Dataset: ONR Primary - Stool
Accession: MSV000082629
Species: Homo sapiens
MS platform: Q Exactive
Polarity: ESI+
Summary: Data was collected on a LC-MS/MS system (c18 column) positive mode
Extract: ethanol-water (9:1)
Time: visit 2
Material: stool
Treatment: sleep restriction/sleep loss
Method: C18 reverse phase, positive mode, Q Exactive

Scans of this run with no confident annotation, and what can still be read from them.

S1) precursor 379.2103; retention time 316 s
81.070 / 12% [C6H9+]
93.070 / 17% [C7H9+]
95.085 / 13% [C7H11+]
99.080 / 14% [C6H11O+]
121.065 / 11% [C8H9O+]
139.076 / 19% [C8H11O2+]
167.107 / 16% [C10H15O2+]
179.106 / 12% [C11H15O2+]
209.117 / 27% [C12H17O3+]
259.169 / 100% [C17H23O2+]
Assignment: Tentative composition C21H31O6+. This scan alone may not settle the call. Estimated probability 0.73.

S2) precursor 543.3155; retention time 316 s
55.055 / 33% [C4H7+]
83.086 / 90% [C6H11+]
97.101 / 84% [C7H13+]
107.085 / 25% [C8H11+]
111.080 / 38% [C7H11O+]
125.096 / 100% [C8H13O+]
175.096 / 49% [C8H15O4+]
189.112 / 69% [C9H17O4+]
213.112 / 19% [C11H17O4+]
227.128 / 23% [C12H19O4+]
Assignment: Tentative composition C28H47O10+. This scan alone may not settle the call. Estimated probability 0.86.

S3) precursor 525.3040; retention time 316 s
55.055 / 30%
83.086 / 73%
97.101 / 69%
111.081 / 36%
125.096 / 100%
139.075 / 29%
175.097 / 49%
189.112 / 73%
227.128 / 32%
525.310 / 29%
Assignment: Low-mass fragments fit 139.075 C8H11O2+, 125.096 C8H13O+, 111.081 C7H11O+, 97.101 C7H13+, 83.086 C6H11+, 55.055 C4H7+. Candidate ion formulas, none certain: C28H45O9+, score 0.50. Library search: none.

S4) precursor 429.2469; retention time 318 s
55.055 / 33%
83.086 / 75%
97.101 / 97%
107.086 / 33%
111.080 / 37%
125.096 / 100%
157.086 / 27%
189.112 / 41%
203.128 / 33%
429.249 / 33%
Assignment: Low-mass fragments fit 157.086 C8H13O3+, 125.096 C8H13O+, 111.080 C7H11O+, 107.086 C8H11+, 97.101 C7H13+, 83.086 C6H11+, 55.055 C4H7+. No confident formula. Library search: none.

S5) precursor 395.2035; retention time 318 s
71.049 / 6% [C4H7O+]
81.070 / 14% [C6H9+]
95.085 / 10% [C7H11+]
105.070 / 12% [C8H9+]
107.086 / 13% [C8H11+]
125.096 / 25% [C8H13O+]
127.111 / 6% [C8H15O+]
137.097 / 7% [C9H13O+]
377.233 / 6%
395.203 / 100% [C19H32NaO7+ (precursor)]
Assignment: Tentative composition C19H32NaO7+. This ion alone may not settle the call. Estimated probability 0.73.

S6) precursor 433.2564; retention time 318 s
81.070 / 9% [C6H9+]
93.070 / 22% [C7H9+]
95.085 / 11% [C7H11+]
105.070 / 9% [C8H9+]
107.085 / 21% [C8H11+]
119.086 / 9% [C9H11+]
121.101 / 9% [C9H13+]
125.096 / 24% [C8H13O+]
133.101 / 9% [C10H13+]
433.258 / 100% [C23H38NaO6+ (precursor)]
Assignment: Tentative composition C23H38NaO6+. This ion alone may not settle the call. Estimated probability 0.56.

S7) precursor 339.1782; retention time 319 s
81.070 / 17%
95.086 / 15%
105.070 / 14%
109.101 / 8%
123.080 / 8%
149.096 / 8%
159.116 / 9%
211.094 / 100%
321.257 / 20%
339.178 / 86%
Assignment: Tentative composition C18H27O6+. This ion alone may not settle the call.

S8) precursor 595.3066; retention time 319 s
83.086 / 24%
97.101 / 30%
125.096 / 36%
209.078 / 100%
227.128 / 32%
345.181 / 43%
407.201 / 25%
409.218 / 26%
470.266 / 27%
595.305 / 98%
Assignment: Low-mass fragments fit 125.096 C8H13O+, 97.101 C7H13+, 83.086 C6H11+. No confident formula. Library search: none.

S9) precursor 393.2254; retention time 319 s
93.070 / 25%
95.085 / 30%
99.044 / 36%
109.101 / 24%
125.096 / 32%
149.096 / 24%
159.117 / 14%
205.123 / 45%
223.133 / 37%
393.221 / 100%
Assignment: Low-mass fragments fit 159.117 C12H15+, 149.096 C10H13O+, 125.096 C8H13O+, 109.101 C8H13+, 99.044 C5H7O2+, 95.085 C7H11+, 93.070 C7H9+. No confident formula. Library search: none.

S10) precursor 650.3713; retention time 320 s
97.101 / 33% [C7H13+]
109.101 / 28% [C8H13+]
125.096 / 61% [C8H13O+]
189.112 / 52% [C9H17O4+]
227.128 / 100% [C12H19O4+]
245.138 / 16% [C12H21O5+]
397.223 / 20% [C21H33O7+]
415.234 / 21% [C21H35O8+]
427.235 / 20%
445.245 / 18% [C22H37O9+]
Assignment: Tentative composition C31H56NO13+.

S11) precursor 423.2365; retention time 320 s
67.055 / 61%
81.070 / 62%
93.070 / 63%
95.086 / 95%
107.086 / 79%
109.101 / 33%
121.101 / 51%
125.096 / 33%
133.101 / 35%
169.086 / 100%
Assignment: Candidate ion formulas, none certain: C23H35O7+, score 0.79. The first would be C23H34O7 as [M+H]+. Assuming C23H35O7+: peaks explained: 169.086 C9H13O3+, 133.101 C10H13+, 125.096 C8H13O+, 121.101 C9H13+, 109.101 C8H13+, 107.086 C8H11+, 95.086 C7H11+, 93.070 C7H9+, 81.070 C6H9+, 67.055 C5H7+. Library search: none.

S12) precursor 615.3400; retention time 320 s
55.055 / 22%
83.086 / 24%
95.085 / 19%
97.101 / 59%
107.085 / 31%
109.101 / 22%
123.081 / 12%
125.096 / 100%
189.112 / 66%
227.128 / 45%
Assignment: Low-mass fragments fit 125.096 C8H13O+, 123.081 C8H11O+, 109.101 C8H13+, 107.085 C8H11+, 97.101 C7H13+, 95.085 C7H11+, 83.086 C6H11+, 55.055 C4H7+. No confident formula. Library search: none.

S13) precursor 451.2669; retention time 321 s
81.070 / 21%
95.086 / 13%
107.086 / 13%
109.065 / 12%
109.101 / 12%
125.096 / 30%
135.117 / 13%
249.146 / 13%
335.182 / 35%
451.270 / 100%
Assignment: Low-mass fragments fit 135.117 C10H15+, 125.096 C8H13O+, 109.101 C8H13+, 109.065 C7H9O+, 107.086 C8H11+, 95.086 C7H11+, 81.070 C6H9+. Candidate ion formulas, none certain: C23H40NaO7+, score 0.10. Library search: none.

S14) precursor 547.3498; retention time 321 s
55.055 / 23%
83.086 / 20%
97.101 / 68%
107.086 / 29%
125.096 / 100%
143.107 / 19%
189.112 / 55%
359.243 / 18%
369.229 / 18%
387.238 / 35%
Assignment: Low-mass fragments fit 143.107 C8H15O2+, 125.096 C8H13O+, 107.086 C8H11+, 97.101 C7H13+, 83.086 C6H11+, 55.055 C4H7+. Candidate ion formulas, none certain: C27H52N2O7P+, score 0.49; C29H47N4O6+, score 0.09. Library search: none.

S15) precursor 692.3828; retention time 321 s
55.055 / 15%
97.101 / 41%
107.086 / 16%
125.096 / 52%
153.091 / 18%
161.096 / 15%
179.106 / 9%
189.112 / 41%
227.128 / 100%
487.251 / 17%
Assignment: Low-mass fragments fit 153.091 C9H13O2+, 125.096 C8H13O+, 107.086 C8H11+, 97.101 C7H13+, 55.055 C4H7+. No confident formula. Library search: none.

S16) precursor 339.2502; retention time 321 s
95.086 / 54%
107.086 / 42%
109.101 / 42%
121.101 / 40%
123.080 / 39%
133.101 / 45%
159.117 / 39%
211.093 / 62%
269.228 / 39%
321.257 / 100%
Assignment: Low-mass fragments fit 133.101 C10H13+, 123.080 C8H11O+, 121.101 C9H13+, 109.101 C8H13+, 107.086 C8H11+, 95.086 C7H11+. No confident formula. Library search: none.

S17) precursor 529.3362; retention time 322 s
55.055 / 34% [C4H7+]
79.054 / 21% [C6H7+]
81.070 / 15% [C6H9+]
83.086 / 28% [C6H11+]
97.101 / 82% [C7H13+]
107.085 / 25% [C8H11+]
125.096 / 100% [C8H13O+]
143.107 / 18% [C8H15O2+]
153.091 / 16% [C9H13O2+]
189.112 / 65% [C9H17O4+]
Assignment: Tentative composition C28H49O9+. This ion alone may not settle the call. Estimated probability 0.73.

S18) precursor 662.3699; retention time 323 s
83.086 / 21% [C6H11+]
97.101 / 28% [C7H13+]
125.096 / 51% [C8H13O+]
175.097 / 24% [C8H15O4+]
189.112 / 23% [C9H17O4+]
213.112 / 62% [C11H17O4+]
227.128 / 100% [C12H19O4+]
245.138 / 23% [C12H21O5+]
401.216 / 26% [C20H33O8+]
457.240 / 21%
Assignment: Tentative composition C32H56NO13+. Estimated probability 0.78.

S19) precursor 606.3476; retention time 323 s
83.086 / 35% [C6H11+]
97.101 / 39% [C7H13+]
125.096 / 61% [C8H13O+]
175.096 / 22% [C8H15O4+]
189.112 / 48% [C9H17O4+]
213.112 / 49% [C11H17O4+]
227.128 / 100% [C12H19O4+]
383.206 / 32% [C20H31O7+]
401.217 / 39% [C20H33O8+]
415.232 / 19% [C21H35O8+]
Assignment: Tentative composition C29H52NO12+.

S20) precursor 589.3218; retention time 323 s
83.086 / 49% [C6H11+]
97.101 / 63% [C7H13+]
111.080 / 25% [C7H11O+]
125.096 / 77% [C8H13O+]
175.096 / 33% [C8H15O4+]
189.112 / 66% [C9H17O4+]
213.112 / 49% [C11H17O4+]
227.128 / 100% [C12H19O4+]
383.206 / 34% [C20H31O7+]
401.217 / 38% [C20H33O8+]
Assignment: Tentative composition C29H49O12+.

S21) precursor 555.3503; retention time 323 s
55.055 / 39% [C4H7+]
81.070 / 33% [C6H9+]
83.086 / 47% [C6H11+]
97.101 / 79% [C7H13+]
125.096 / 100% [C8H13O+]
139.075 / 50% [C8H11O2+]
153.091 / 100% [C9H13O2+]
154.094 / 39%
189.112 / 70% [C9H17O4+]
227.128 / 63% [C12H19O4+]
Assignment: Tentative composition C30H51O9+. Estimated probability 0.78.

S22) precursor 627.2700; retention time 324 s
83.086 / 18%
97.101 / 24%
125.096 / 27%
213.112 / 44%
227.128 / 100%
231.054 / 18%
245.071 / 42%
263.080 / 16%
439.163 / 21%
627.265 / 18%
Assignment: Low-mass fragments fit 125.096 C8H13O+, 97.101 C7H13+, 83.086 C6H11+. No confident formula. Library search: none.

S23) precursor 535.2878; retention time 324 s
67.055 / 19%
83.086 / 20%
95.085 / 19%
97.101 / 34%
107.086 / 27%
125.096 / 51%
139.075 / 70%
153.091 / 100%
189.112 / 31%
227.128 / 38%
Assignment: Low-mass fragments fit 125.096 C8H13O+, 107.086 C8H11+, 97.101 C7H13+, 95.085 C7H11+, 83.086 C6H11+, 67.055 C5H7+. Candidate ion formulas, none certain: C29H43O9+, score 0.33. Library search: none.

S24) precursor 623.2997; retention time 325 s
97.101 / 40% [C7H13+]
125.096 / 44% [C8H13O+]
163.112 / 19% [C11H15O+]
189.112 / 30% [C9H17O4+]
209.079 / 100% [C9H14NaO4+]
211.094 / 28% [C9H16NaO4+]
227.128 / 44% [C12H19O4+]
435.195 / 19%
437.216 / 22%
623.301 / 55% [C30H48NaO12+ (precursor)]
Assignment: Tentative composition C30H48NaO12+. Estimated probability 0.58.

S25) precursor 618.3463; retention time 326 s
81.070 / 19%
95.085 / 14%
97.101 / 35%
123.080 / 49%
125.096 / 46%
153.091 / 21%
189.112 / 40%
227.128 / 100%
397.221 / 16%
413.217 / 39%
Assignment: Low-mass fragments fit 153.091 C9H13O2+, 125.096 C8H13O+, 123.080 C8H11O+, 97.101 C7H13+, 95.085 C7H11+, 81.070 C6H9+. Candidate ion formulas, none certain: C30H52NO12+, score 0.29. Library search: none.

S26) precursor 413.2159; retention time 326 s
79.054 / 30% [C6H7+]
81.070 / 44% [C6H9+]
95.086 / 52% [C7H11+]
97.101 / 53% [C7H13+]
123.080 / 100% [C8H11O+]
125.096 / 57% [C8H13O+]
187.096 / 24% [C9H15O4+]
189.112 / 42% [C9H17O4+]
227.128 / 29% [C12H19O4+]
413.216 / 24% [C21H33O8+ (precursor)]
Assignment: C21H33O8+; most likely C21H32O8 as [M+H]+. No structure assigned. This scan alone may not settle the call. Estimated probability 0.72.

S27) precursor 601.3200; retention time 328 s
81.070 / 35% [C6H9+]
95.086 / 32% [C7H11+]
97.101 / 51% [C7H13+]
107.085 / 26% [C8H11+]
123.081 / 60% [C8H11O+]
125.096 / 75% [C8H13O+]
153.091 / 40% [C9H13O2+]
189.112 / 41% [C9H17O4+]
227.128 / 100% [C12H19O4+]
413.216 / 33% [C21H33O8+]
Assignment: C30H49O12+; most likely C30H48O12 as [M+H]+. No structure assigned. This scan alone may not settle the call. Estimated probability 0.86.

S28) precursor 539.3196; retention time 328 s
55.055 / 18% [C4H7+]
67.055 / 21% [C5H7+]
83.086 / 21% [C6H11+]
97.101 / 77% [C7H13+]
107.085 / 25% [C8H11+]
125.096 / 100% [C8H13O+]
153.091 / 34% [C9H13O2+]
171.102 / 18% [C9H15O3+]
189.112 / 87% [C9H17O4+]
227.128 / 34% [C12H19O4+]
Assignment: Tentative composition C29H47O9+. This ion alone may not settle the call. Estimated probability 0.77.

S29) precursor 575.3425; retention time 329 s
55.055 / 20% [C4H7+]
83.086 / 23% [C6H11+]
97.101 / 73% [C7H13+]
107.085 / 26% [C8H11+]
125.096 / 100% [C8H13O+]
171.101 / 19% [C9H15O3+]
189.112 / 87% [C9H17O4+]
227.128 / 74% [C12H19O4+]
369.227 / 27% [C20H33O6+]
387.238 / 33% [C20H35O7+]
Assignment: Tentative composition C29H51O11+.

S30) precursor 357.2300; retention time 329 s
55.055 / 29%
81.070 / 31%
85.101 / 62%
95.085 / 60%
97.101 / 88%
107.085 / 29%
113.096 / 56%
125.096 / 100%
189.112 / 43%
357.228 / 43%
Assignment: Low-mass fragments fit 125.096 C8H13O+, 113.096 C7H13O+, 107.085 C8H11+, 97.101 C7H13+, 95.085 C7H11+, 85.101 C6H13+, 81.070 C6H9+, 55.055 C4H7+. No confident formula. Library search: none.
